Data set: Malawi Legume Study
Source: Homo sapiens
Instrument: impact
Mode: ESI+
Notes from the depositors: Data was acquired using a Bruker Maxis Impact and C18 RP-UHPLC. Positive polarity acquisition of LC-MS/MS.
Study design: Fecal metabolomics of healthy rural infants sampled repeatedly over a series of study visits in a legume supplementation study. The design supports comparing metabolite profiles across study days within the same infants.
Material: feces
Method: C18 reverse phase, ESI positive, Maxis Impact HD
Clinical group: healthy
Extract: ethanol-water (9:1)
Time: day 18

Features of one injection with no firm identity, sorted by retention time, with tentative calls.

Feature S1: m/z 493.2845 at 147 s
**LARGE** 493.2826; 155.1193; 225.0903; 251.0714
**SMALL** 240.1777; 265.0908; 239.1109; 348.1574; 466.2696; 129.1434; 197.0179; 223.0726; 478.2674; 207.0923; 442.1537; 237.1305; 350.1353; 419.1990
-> Best ion formula, uncertain: C28H37N4O4+. A better scan would help confirm this.

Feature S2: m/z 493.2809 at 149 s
**LARGE** 493.2817 [C28H37N4O4+ precursor]
**SMALL** 240.1716 [C12H22N3O2+]; 251.0712 [C16H11O3+]; 265.0862 [C17H13O3+]; 219.0799 [C16H11O+]; 198.1611 [C10H20N3O+]; 212.1757 [C11H22N3O+]; 155.1155; 247.0788; 129.1420; 225.0892; 464.2401; 112.1125 [C7H14N+]; 318.2163 [C18H28N3O2+]; 322.1457 [C20H20NO3+]; 407.0579; 238.9335; 452.2552 [C26H34N3O4+]
-> Ion formula C28H37N4O4+; adduct and structure open. A better scan would help confirm this. Confidence 0.95.

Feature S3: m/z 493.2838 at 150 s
**LARGE** 493.2808 [C28H37N4O4+ precursor]
**SMALL** 240.1720; 155.1174 [C8H15N2O+]; 251.0632; 400.2925; 435.9691; 477.2586; 265.0812; 291.0660 [C18H11O4+]; 295.0089; 307.0869; 478.2633; 223.0728 [C10H11N2O4+]; 466.2721 [C27H36N3O4+]; 382.0561; 262.0990; 212.1808; 225.0855 [C10H13N2O4+]
-> C28H37N4O4+; most likely C28H36N4O4 as [M+H]+. No structure assigned. A better scan would help confirm this. Confidence 0.83.
Possible structures for C28H36N4O4 [M+H]+ (probability): O=C1C2c3cc(ccc3OC2c2ccc(O)cc2)C2CC(O)=NCCCN1CCCCNCCCN2 34% | O=C1CC2NCCCNCCCCN(CCCN1)C(=O)C1c3c(cccc32)OC1c1ccc(O)cc1 10% | O=C1CC2NCCCNCCCCN(CCCN1)C(=O)C=Cc1ccc(O)c(c1)Oc1ccc2cc1 5% | not listed 51%

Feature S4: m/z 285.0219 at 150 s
**LARGE** 156.0116 [C6H6NO2S+ (piece *S(=O)(=O)c1ccc(N)cc1)]; 285.0220 [C10H10ClN4O2S+ precursor]; 92.0488 [C6H6N+ (piece *c1ccc(N)cc1)]
**SMALL** 157.0108; 108.0450 [C6H6NO+]; 110.0580; 283.2056; 89.0626; 115.9569; 240.1298
-> [M+H]+ of C10H9ClN4O2S, probably Sulfachloropyridazine, Nc1ccc(S(=O)(=O)Nc2ccc(Cl)nn2)cc1. Likely class: Benzene and substituted derivatives. Confidence 0.84.
Possible structures for C10H9ClN4O2S [M+H]+ (probability): Sulfachloropyridazine, Nc1ccc(S(=O)(=O)Nc2ccc(Cl)nn2)cc1 84% | Sulfaclozine, Nc1ccc(S(=O)(=O)Nc2cncc(Cl)n2)cc1 4% | not listed 12%

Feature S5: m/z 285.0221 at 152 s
**LARGE** 156.0114 [C6H6NO2S+ (piece *S(=O)(=O)c1ccc(N)cc1)]; 285.0215 [C10H10ClN4O2S+ precursor]; 108.0424
**SMALL** 92.0488 [C6H6N+ (piece *c1ccc(N)cc1)]; 157.0154; 130.0168 [C4H5ClN3+ (piece *Nc1ccc(Cl)nn1)]; 158.0087
-> [M+H]+ of C10H9ClN4O2S, probably Sulfachloropyridazine, Nc1ccc(S(=O)(=O)Nc2ccc(Cl)nn2)cc1. Confidence 0.88.
Possible structures for C10H9ClN4O2S [M+H]+ (probability): Sulfachloropyridazine, Nc1ccc(S(=O)(=O)Nc2ccc(Cl)nn2)cc1 88% | Sulfaclozine, Nc1ccc(S(=O)(=O)Nc2cncc(Cl)n2)cc1 4% | not listed 8%

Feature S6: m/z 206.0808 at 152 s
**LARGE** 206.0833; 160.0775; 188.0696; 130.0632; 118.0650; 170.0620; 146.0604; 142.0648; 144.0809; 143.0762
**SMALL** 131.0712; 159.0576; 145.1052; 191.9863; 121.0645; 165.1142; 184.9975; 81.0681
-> Neutral losses: H2O to 188.0696, C2H4O2 to 146.0604, CH2O2 + H2O to 142.0648. Fragments with one fitting formula: 144.0809 C10H10N+, 142.0648 C10H8N+, 118.0650 C8H8N+.

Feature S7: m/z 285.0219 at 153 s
**LARGE** 156.0121 [C6H6NO2S+]; 285.0196 [C10H10ClN4O2S+ precursor]
**SMALL** 108.0446 [C6H6NO+]; 92.0503 [C6H6N+]; 280.0450; 253.0235; 157.0157; 234.0487; 262.0394; 235.0925; 210.1230; 109.0473; 144.0754; 248.0428; 258.9984; 153.1296; 110.0556; 130.0252
-> Tentatively Sulfachloropyridazine, Nc1ccc(S(=O)(=O)Nc2ccc(Cl)nn2)cc1 (C10H9ClN4O2S, [M+H]+). Likely class: Benzene and substituted derivatives. Confidence 0.56.
Possible structures for C10H9ClN4O2S [M+H]+ (probability): Sulfachloropyridazine, Nc1ccc(S(=O)(=O)Nc2ccc(Cl)nn2)cc1 56% | Sulfaclozine, Nc1ccc(S(=O)(=O)Nc2cncc(Cl)n2)cc1 26% | not listed 18%

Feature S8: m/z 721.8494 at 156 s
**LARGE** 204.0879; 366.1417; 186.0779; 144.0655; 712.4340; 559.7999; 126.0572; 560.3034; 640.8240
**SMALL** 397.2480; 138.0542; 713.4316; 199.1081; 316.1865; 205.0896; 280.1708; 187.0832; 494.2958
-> Neutral losses: C6H10O5 to 559.7999. Fragments with one fitting formula: 144.0655 C6H10NO3+.

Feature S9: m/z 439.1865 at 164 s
**LARGE** 439.1860 [C24H27N2O6+ precursor]; 256.0624 [C14H10NO4+]; 323.0947; 422.1599 [C24H24NO6+]; 147.0475
**SMALL** 201.0551 [C12H9O3+]; 327.8953; 425.0250; 263.0787; 272.9605; 292.0689; 296.1036; 393.8641; 231.1055; 276.0459; 205.0136; 324.0905; 387.1025
-> Best ion formula, uncertain: C24H27N2O6+. A better scan would help confirm this. Confidence 0.74.

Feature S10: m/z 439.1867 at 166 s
**LARGE** 439.1858 [C24H27N2O6+ precursor]; 201.0578; 256.0648; 202.0662 [C15H8N+]
**SMALL** 323.0945; 422.1594 [C24H24NO6+]; 298.1086 [C17H16NO4+]; 280.0753; 386.0159; 147.1157 [C11H15+]; 354.0554; 247.0913 [C9H15N2O6+]; 266.0870; 296.1104; 344.9894; 363.4057; 293.0911 [C17H13N2O3+]; 311.8989
-> C24H27N2O6+; most likely C24H26N2O6 as [M+H]+. No structure assigned. A better scan would help confirm this. Confidence 0.70.

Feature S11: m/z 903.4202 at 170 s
**LARGE** 204.0898; 186.0766 [C8H12NO4+]; 126.0553 [C6H8NO2+]; 366.1349 [C21H20NO5+]; 199.1025; 205.0898; 532.2750 [C25H42NO11+]; 169.1327 [C9H17N2O+]; 197.1315 [C15H17+]; 368.1466; 383.1097
**SMALL** 339.1369 [C24H19O2+]; 741.3656 [C32H57N2O17+]; 824.4125; 640.8284; 827.4521; 138.0594; 780.1437
-> Best ion formula, uncertain: C38H67N2O22+. Confidence 0.58.
Possible structures for C38H66N2O22 [M+H]+ (probability): COC(=O)CCCCCCCCOC1OC(CO)C(O)C(OC2OC(CO)C(O)C(OC3OC(CO)C(O)C(O)C3NC(C)=O)C2OC2OC(C)C(O)C(O)C2O)C1NC(C)=O 30% | COC(=O)CCCCCCCCOC1OC(CO)C(OC2OC(CO)C(O)C(OC3OC(CO)C(O)C(O)C3NC(C)=O)C2OC2OC(C)C(O)C(O)C2O)C(O)C1NC(C)=O 13% | not listed 57%

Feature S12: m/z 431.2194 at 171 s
**LARGE** 431.2195 [C23H31N2O6+ precursor]; 267.1678; 236.1268 [C13H18NO3+]; 253.1563 [C13H21N2O3+]; 250.1471
**SMALL** 137.0604 [C8H9O2+]; 249.1581 [C14H21N2O2+]; 268.1736; 247.9114; 392.0187; 394.6990; 408.4625; 369.0115; 338.1165; 147.0537; 165.1283 [C11H17O+]; 418.9965; 144.1008 [C7H14NO2+]
-> Best ion formula, uncertain: C23H31N2O6+. A better scan would help confirm this. Confidence 0.76.

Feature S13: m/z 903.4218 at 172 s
**LARGE** 204.0871 [C8H14NO5+]; 366.1414 [C14H24NO10+]; 186.0798; 197.1316 [C15H17+]; 532.2639; 822.4010 [C34H64NO21+]; 138.0558 [C7H8NO2+]; 126.0530; 168.0665 [C8H10NO3+]; 296.1977
**SMALL** 741.3686; 204.0628; 822.8865; 144.0660 [C6H10NO3+]; 494.3076; 742.3749 [C29H60NO20+]; 370.1705 [C14H28NO10+]; 199.1151
-> Best ion formula, uncertain: C38H67N2O22+. Confidence 0.56.
Possible structures for C38H66N2O22 [M+H]+ (probability): COC(=O)CCCCCCCCOC1OC(CO)C(O)C(OC2OC(CO)C(O)C(OC3OC(CO)C(O)C(O)C3NC(C)=O)C2OC2OC(C)C(O)C(O)C2O)C1NC(C)=O 21% | COC(=O)CCCCCCCCOC1OC(CO)C(OC2OC(CO)C(O)C(OC3OC(CO)C(O)C(O)C3NC(C)=O)C2OC2OC(C)C(O)C(O)C2O)C(O)C1NC(C)=O 9% | not listed 70%

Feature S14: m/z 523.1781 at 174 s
**LARGE** 523.1726 [C24H31N2O9S+ precursor]; 177.0560 [C10H9O3+]; 145.0271; 443.2160 [C24H31N2O6+]; 250.1460 [C11H24NO3S+]; 328.0776 [C21H14NOS+]
**SMALL** 268.1761; 420.9297; 267.1796; 293.1534; 210.9862; 117.9992; 308.9846; 503.0033; 422.0958; 271.1656 [C13H23N2O4+]; 346.1695; 444.2268
-> C24H31N2O9S+; most likely C24H30N2O9S as [M+H]+. No structure assigned. Likely class: Cinnamic acids and derivatives. A better scan would help confirm this. Confidence 0.85.
Possible structures for C24H30N2O9S [M+H]+ (probability): COc1cc(CCC(=O)NCCCCNC(=O)C=Cc2ccc(OS(=O)(=O)O)c(OC)c2)ccc1O (in silico) 15% | not listed 85%

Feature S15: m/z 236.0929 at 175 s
**LARGE** 162.0562 [C9H8NO2+]; 190.0509 [C10H8NO3+]; 236.0917 [C12H14NO4+ precursor]
**SMALL** 190.0281; 191.0553; 144.0441 [C9H6NO+]; 134.0608 [C8H8NO+]; 163.0599
-> C12H14NO4+; most likely C12H13NO4 as [M+H]+. No structure assigned. A better scan would help confirm this. Confidence 0.90.
